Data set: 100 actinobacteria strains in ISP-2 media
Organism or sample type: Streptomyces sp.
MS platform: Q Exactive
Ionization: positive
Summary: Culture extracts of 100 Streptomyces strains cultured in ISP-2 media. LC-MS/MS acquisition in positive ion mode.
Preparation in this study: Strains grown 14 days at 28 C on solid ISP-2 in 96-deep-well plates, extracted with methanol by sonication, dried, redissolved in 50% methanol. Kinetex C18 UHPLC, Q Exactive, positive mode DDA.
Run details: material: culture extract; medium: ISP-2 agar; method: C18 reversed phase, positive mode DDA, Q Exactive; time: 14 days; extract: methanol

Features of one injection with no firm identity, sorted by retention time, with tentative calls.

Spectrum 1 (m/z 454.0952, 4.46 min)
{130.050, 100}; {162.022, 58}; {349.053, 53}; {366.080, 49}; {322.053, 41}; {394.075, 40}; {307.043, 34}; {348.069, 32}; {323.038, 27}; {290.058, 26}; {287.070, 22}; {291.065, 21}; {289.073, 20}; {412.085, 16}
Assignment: Ion C23H20NO7S+, likely [M+H]+ of C23H19NO7S; structure open. Class: Carboxylic acids and derivatives. Estimated probability 0.83.
Peaks: m/z 130.050 C5H8NO3+; m/z 162.022 C5H8NO3S+; m/z 287.070 C19H11O3+; m/z 290.058 C18H10O4+•; m/z 291.065 C18H11O4+; m/z 307.043 C18H11O3S+; m/z 322.053 C18H12NO3S+; m/z 323.038 C18H11O4S+; m/z 348.069 C20H14NO3S+; m/z 349.053 C20H13O4S+; m/z 366.080 C20H16NO4S+ (C3H4O3 lost); m/z 394.075 C21H16NO5S+ (C2H4O2 lost); m/z 412.085 C21H18NO6S+ (C2H2O lost)

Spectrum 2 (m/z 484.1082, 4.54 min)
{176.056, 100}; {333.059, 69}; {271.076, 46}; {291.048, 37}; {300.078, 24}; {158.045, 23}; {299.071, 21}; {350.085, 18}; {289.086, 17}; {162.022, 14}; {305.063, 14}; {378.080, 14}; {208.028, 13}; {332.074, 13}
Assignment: Small ions: 158.045 C6H8NO4+.

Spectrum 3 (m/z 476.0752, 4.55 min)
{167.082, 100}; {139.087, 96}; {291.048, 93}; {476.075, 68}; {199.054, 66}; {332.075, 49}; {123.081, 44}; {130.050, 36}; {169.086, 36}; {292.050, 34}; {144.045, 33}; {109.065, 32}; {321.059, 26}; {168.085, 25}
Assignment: The ion is C26H15NNaO7+. This ion alone may not settle the call.

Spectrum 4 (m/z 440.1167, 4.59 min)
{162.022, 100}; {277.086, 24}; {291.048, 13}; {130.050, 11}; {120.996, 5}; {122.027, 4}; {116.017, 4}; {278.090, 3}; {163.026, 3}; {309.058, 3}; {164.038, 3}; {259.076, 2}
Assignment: Ion formula probably C23H22NO6S+. Estimated probability 0.64.
Peaks: m/z 120.996 C3H5O3S+; m/z 130.050 C5H8NO3+; m/z 162.022 C5H8NO3S+; m/z 277.086 C18H13O3+; m/z 291.048 C18H11O2S+

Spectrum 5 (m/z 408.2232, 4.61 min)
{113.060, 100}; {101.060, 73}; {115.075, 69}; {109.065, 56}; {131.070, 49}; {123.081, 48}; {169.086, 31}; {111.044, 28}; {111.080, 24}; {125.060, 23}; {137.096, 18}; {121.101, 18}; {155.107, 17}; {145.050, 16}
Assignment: Ion C18H34NO9+, likely [M+NH4]+ of C18H30O9; structure open. Estimated probability 0.76.
Peaks: m/z 101.060 C5H9O2+; m/z 109.065 C7H9O+; m/z 111.044 C6H7O2+; m/z 111.080 C7H11O+; m/z 113.060 C6H9O2+; m/z 115.075 C6H11O2+; m/z 121.101 C9H13+; m/z 123.081 C8H11O+; m/z 125.060 C7H9O2+; m/z 131.070 C6H11O3+; m/z 137.096 C9H13O+; m/z 145.050 C6H9O4+; m/z 155.107 C9H15O2+; m/z 169.086 C9H13O3+

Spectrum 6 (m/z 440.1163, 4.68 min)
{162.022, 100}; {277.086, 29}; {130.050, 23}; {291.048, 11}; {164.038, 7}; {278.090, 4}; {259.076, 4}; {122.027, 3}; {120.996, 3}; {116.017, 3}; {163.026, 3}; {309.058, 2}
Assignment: Ion formula probably C23H22NO6S+. Estimated probability 0.64.
Peaks: m/z 130.050 C5H8NO3+; m/z 162.022 C5H8NO3S+; m/z 164.038 C5H10NO3S+; m/z 277.086 C18H13O3+; m/z 291.048 C18H11O2S+

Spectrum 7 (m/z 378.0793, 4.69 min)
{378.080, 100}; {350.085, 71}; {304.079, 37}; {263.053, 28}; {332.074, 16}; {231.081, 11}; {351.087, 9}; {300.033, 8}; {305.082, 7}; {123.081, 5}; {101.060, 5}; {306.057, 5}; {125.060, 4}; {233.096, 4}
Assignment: Ion formula probably C21H16NO4S+. Estimated probability 0.67.
Peaks: m/z 125.060 C7H9O2+; m/z 231.081 C17H11O+; m/z 233.096 C17H13O+; m/z 263.053 C17H11OS+; m/z 300.033 C15H10NO4S+ (C6H6 lost); m/z 304.079 C19H14NOS+ (C2H2O3 lost); m/z 332.074 C20H14NO2S+ (CH2O2 lost); m/z 350.085 C20H16NO3S+ (CO lost); m/z 378.080 precursor

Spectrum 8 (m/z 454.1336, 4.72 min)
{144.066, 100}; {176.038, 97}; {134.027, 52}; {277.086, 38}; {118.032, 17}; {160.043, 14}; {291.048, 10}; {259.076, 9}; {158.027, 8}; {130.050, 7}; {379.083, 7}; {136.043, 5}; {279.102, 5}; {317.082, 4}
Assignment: Small ions: 144.066 C6H10NO3+, 130.050 C5H8NO3+.
